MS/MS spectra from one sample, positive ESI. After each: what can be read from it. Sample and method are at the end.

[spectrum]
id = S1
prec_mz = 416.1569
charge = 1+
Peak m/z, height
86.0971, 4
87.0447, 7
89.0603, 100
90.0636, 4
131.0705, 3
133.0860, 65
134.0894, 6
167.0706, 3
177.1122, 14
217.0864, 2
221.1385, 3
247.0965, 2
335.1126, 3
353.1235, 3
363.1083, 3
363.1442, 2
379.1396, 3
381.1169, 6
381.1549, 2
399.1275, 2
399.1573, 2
Ion C18H26NO10+, likely [M+NH4]+ of C18H22O10; structure open. (p = 0.76). It comes off at 4.0 min.
Peak formulas, by exact mass: 87.0447 C4H7O2+; 89.0603 C4H9O2+; 133.0860 C6H13O3+; 177.1122 C8H17O4+; 381.1169 C18H21O9+ loss of H2O + NH3

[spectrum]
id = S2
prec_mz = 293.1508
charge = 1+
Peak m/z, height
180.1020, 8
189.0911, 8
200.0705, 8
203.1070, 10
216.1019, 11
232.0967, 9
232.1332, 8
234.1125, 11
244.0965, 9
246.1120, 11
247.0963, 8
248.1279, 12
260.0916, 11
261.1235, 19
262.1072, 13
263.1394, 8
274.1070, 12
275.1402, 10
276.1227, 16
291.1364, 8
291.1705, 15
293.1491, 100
Best ion formula, uncertain: C15H21N2O4+. (p = 0.80). It comes off at 4.0 min.
Peak formulas, by exact mass: 180.1020 C10H14NO2+; 189.0911 C12H13O2+; 200.0705 C12H10NO2+ loss of C3H11NO2; 203.1070 C13H15O2+ loss of C2H6N2O2; 216.1019 C13H14NO2+ loss of C2H7NO2; 232.0967 C13H14NO3+ loss of C2H7NO; 232.1332 C14H18NO2+ loss of CH3NO2; 234.1125 C13H16NO3+ loss of C2H5NO; 244.0965 C14H14NO3+ loss of CH7NO; 246.1120 C14H16NO3+ loss of CH5NO; 247.0963 C14H15O4+ loss of CH6N2; 248.1279 C14H18NO3+ loss of CH3NO; 261.1235 C14H17N2O3+ loss of CH4O; 262.1072 C14H16NO4+ loss of CH5N; 263.1394 C14H19N2O3+ loss of CH2O; 275.1402 C15H19N2O3+ loss of H2O; 276.1227 C15H18NO4+ loss of NH3; 293.1491 precursor

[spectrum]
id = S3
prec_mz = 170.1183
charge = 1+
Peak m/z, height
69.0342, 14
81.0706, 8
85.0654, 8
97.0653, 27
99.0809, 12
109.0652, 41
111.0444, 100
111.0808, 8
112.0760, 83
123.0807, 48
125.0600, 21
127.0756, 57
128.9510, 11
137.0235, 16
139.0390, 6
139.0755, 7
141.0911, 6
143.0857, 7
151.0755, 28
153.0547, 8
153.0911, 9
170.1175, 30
Ion formula C9H16NO2+; adduct and structure open. (p = 1.00). It comes off at 4.0 min.
Peak formulas, by exact mass: 69.0342 C4H5O+; 81.0706 C6H9+ loss of C3H7NO2; 85.0654 C5H9O+ loss of C4H7NO; 97.0653 C6H9O+ loss of C3H7NO; 99.0809 C6H11O+ loss of C3H5NO; 109.0652 C7H9O+ loss of C2H7NO; 111.0444 C6H7O2+ loss of C3H9N; 111.0808 C7H11O+ loss of C2H5NO; 112.0760 C6H10NO+ loss of C3H6O; 123.0807 C8H11O+ loss of CH5NO; 125.0600 C7H9O2+ loss of C2H7N; 127.0756 C7H11O2+ loss of C2H5N; 139.0755 C8H11O2+ loss of CH5N; 141.0911 C8H13O2+ loss of CH3N; 153.0911 C9H13O2+ loss of NH3; 170.1175 precursor
Candidates for C9H12O2 [M+NH4]+, with the chance of each: CC1=CC(=O)CC(C)(C)C1=O: 0.30; 2,3,5-trimethylcyclohex-2-ene-1,4-dione, CC1=C(C)C(=O)C(C)CC1=O: 0.04; not listed: 0.66

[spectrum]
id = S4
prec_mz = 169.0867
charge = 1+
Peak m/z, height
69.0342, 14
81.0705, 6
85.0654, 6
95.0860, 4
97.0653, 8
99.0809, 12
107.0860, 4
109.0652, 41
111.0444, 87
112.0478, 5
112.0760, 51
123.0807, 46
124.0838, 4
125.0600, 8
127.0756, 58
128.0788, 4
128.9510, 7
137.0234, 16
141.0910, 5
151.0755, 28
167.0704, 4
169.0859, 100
Ion C9H13O3+, likely [M+H]+ of C9H12O3; structure open. (p = 0.86). It comes off at 4.0 min.
Peak formulas, by exact mass: 69.0342 C4H5O+; 81.0705 C6H9+ loss of C3H4O3; 85.0654 C5H9O+ loss of C4H4O2; 95.0860 C7H11+ loss of C2H2O3; 97.0653 C6H9O+ loss of C3H4O2; 99.0809 C6H11O+ loss of C3H2O2; 107.0860 C8H11+ loss of CH2O3; 109.0652 C7H9O+ loss of C2H4O2; 111.0444 C6H7O2+ loss of C3H6O; 123.0807 C8H11O+ loss of CH2O2; 125.0600 C7H9O2+ loss of C2H4O; 127.0756 C7H11O2+ loss of C2H2O; 141.0910 C8H13O2+ loss of CO; 151.0755 C9H11O2+ loss of H2O; 169.0859 precursor
Candidates for C9H12O3 [M+H]+, with the chance of each: 2-methyl-2-(2-oxopropyl)cyclopentane-1,3-dione, CC(=O)CC1(C)C(=O)CCC1=O: 0.04; 2-(3-oxobutyl)cyclopentane-1,3-dione, CC(=O)CCC1C(=O)CCC1=O: 0.04; 2-acetyl-5-methylcyclohexane-1,3-dione, CC(=O)C1C(=O)CC(C)CC1=O: 0.03; not listed: 0.89

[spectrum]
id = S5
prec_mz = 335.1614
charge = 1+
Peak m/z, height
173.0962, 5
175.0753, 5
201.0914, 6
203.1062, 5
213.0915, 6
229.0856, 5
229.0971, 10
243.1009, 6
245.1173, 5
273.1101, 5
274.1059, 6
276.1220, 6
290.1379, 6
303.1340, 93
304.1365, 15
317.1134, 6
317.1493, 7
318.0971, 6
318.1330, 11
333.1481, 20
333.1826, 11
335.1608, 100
Best ion formula, uncertain: C17H23N2O5+. (p = 0.82). It comes off at 4.0 min.
Peak formulas, by exact mass: 173.0962 C12H13O+; 175.0753 C11H11O2+; 201.0914 C13H13O2+; 203.1062 C13H15O2+; 213.0915 C14H13O2+; 229.0856 C14H13O3+; 229.0971 C13H13N2O2+; 243.1009 C15H15O3+ loss of C2H8N2O2; 245.1173 C15H17O3+ loss of C2H6N2O2; 276.1220 C15H18NO4+ loss of C2H5NO; 290.1379 C16H20NO4+ loss of CH3NO; 303.1340 C16H19N2O4+ loss of CH4O; 317.1493 C17H21N2O4+ loss of H2O; 318.1330 C17H20NO5+ loss of NH3; 335.1608 precursor

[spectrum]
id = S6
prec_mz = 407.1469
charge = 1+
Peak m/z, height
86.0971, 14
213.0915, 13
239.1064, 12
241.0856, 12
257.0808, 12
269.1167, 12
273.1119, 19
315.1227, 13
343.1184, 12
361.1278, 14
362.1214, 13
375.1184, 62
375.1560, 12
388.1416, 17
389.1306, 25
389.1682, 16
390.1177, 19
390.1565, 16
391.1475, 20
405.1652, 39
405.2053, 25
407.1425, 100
Precursor loses CH4O to 375.1184. Fragments with one fitting formula: 86.0971 C5H12N+. Often a marker: 86.0971 (leucine or isoleucine immonium); isomers are possible. It comes off at 4.0 min.

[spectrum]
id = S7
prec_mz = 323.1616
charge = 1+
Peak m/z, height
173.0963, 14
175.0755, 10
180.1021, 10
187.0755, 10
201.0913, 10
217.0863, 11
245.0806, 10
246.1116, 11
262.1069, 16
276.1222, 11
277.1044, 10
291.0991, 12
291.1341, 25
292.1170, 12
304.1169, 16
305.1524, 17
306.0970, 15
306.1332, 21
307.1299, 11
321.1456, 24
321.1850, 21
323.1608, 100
Ion C16H23N2O5+, likely [M+NH4]+ of C16H19NO5; structure open. (p = 0.83). It comes off at 4.0 min.
Peak formulas, by exact mass: 173.0963 C12H13O+; 175.0755 C11H11O2+; 180.1021 C10H14NO2+; 187.0755 C12H11O2+; 201.0913 C13H13O2+; 217.0863 C13H13O3+; 245.0806 C14H13O4+ loss of C2H10N2O; 246.1116 C14H16NO3+ loss of C2H7NO2; 262.1069 C14H16NO4+ loss of C2H7NO; 276.1222 C15H18NO4+ loss of CH5NO; 291.1341 C15H19N2O4+ loss of CH4O; 292.1170 C15H18NO5+ loss of CH5N; 306.1332 C16H20NO5+ loss of NH3; 307.1299 C15H19N2O5+ loss of CH4; 323.1608 precursor

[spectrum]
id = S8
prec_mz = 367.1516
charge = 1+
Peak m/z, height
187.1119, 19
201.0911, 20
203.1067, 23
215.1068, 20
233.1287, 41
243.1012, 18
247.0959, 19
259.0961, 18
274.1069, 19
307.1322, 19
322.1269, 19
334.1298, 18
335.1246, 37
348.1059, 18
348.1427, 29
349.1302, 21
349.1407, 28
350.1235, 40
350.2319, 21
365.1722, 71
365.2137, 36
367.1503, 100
Precursor loses NH3 to 350.1235, H2O to 349.1407, CH4O to 335.1246. It comes off at 4.0 min.

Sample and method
Listed for the study as a whole: Synechococcus, environmental samples
MS platform: Q Exactive HF-X
Preparation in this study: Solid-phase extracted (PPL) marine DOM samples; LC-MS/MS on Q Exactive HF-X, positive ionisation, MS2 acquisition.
Method: positive mode, MS2, Q Exactive HF-X
Dataset: DOM Interlab-LCMS 2021 - lab 18
